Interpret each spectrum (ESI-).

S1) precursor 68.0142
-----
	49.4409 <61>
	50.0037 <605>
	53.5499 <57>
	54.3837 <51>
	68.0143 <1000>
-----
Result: Likely formula C3H3NO ([M-H]-, ion C3H2NO-). This scan alone may not settle the call. Estimated probability 0.85. It comes off at 1144 s. Energy setting: 77.
Fragment ions: 68.0143 = C3H2NO- precursor; 50.0037 = C3N- loss of H2O

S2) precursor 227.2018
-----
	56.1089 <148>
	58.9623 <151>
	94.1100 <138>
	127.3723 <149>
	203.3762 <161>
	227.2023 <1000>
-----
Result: Ion formula C14H27O2-; adduct and structure open. This scan alone may not settle the call. It comes off at 1146 s. Energy setting: 77.

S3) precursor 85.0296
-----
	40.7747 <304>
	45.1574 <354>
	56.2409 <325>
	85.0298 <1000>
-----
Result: Best ion formula, uncertain: C4H5O2-. This scan alone may not settle the call. It comes off at 1147 s. Energy setting: 77.

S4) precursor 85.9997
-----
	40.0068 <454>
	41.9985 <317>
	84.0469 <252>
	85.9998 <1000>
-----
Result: Best ion formula, uncertain: CN3O2-. It comes off at 1143 s. Energy setting: 77.

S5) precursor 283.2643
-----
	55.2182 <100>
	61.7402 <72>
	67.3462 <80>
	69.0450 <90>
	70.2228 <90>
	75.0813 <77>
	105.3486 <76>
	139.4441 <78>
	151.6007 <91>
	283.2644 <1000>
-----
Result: Ion formula C18H35O2-; adduct and structure open. This scan alone may not settle the call. It comes off at 1146 s. Energy setting: 77.

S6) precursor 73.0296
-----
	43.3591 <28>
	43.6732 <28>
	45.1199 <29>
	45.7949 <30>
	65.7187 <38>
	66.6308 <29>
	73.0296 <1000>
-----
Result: Best ion formula, uncertain: C3H5O2-. This scan alone may not settle the call. It comes off at 1144 s. Energy setting: 77.

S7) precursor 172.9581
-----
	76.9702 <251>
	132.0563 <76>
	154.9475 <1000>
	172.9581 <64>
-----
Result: Best ion formula, uncertain: C2H5O5S2-. This scan alone may not settle the call. Estimated probability 0.84. It comes off at 1148 s. Energy setting: 77.
Fragment ions: 172.9581 = C2H5O5S2- precursor; 154.9475 = C2H3O4S2- loss of H2O; 76.9702 = CHO2S- loss of CH4O3S

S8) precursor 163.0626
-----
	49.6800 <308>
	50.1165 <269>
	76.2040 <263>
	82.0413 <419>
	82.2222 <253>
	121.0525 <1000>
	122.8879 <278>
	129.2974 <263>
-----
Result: Likely formula C7H8N4O ([M-H]-, ion C7H7N4O-). Some main peaks are unassigned, so the spectrum may be mixed. It comes off at 1145 s. Energy setting: 77.

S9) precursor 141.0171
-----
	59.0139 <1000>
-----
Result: Best ion formula, uncertain: C4H6NaO4-. This ion alone may not settle the call. Estimated probability 0.84. It comes off at 1147 s. Energy setting: 77.
Fragment ions: 59.0139 = C2H3O2- loss of C2H3NaO2

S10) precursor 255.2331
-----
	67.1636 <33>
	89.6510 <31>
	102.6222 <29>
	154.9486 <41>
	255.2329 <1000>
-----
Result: Ion formula C16H31O2-; adduct and structure open. This scan alone may not settle the call. It comes off at 1149 s. Energy setting: 77.

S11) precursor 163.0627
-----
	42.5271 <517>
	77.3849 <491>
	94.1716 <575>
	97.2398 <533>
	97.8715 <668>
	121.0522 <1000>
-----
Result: Ion formula C7H7N4O-; adduct and structure open. This scan alone may not settle the call. Some main peaks are unassigned, so the spectrum may be mixed. It comes off at 1149 s. Energy setting: 77.

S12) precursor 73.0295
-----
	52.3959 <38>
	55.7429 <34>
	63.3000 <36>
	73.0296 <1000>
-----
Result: Best ion formula, uncertain: C3H5O2-. This scan alone may not settle the call. It comes off at 1148 s. Energy setting: 77.

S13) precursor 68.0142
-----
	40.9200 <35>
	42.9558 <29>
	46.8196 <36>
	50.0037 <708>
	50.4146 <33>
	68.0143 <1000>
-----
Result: Likely formula C3H3NO ([M-H]-, ion C3H2NO-). Estimated probability 0.89. It comes off at 1148 s. Energy setting: 77.
Fragment ions: 68.0143 = C3H2NO- precursor; 50.0037 = C3N- loss of H2O

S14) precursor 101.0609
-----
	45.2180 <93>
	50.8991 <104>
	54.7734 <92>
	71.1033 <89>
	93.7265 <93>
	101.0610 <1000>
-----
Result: Ion formula C5H9O2-; adduct and structure open. This scan alone may not settle the call. It comes off at 1149 s. Energy setting: 77.

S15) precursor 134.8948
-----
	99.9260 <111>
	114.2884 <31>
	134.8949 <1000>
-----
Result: Reads as inorganic or metal-containing ion. This scan alone may not settle the call. Estimated probability 0.78. It comes off at 1145 s. Energy setting: 77.

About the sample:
Sample origin: Escherichia coli
Acquired on: Thermo Orbitrap Exploris 240
Sample metadata: dose: 4x MIC; material: bacterial cell pellet; strain: clinical isolate; time: 0 h
Data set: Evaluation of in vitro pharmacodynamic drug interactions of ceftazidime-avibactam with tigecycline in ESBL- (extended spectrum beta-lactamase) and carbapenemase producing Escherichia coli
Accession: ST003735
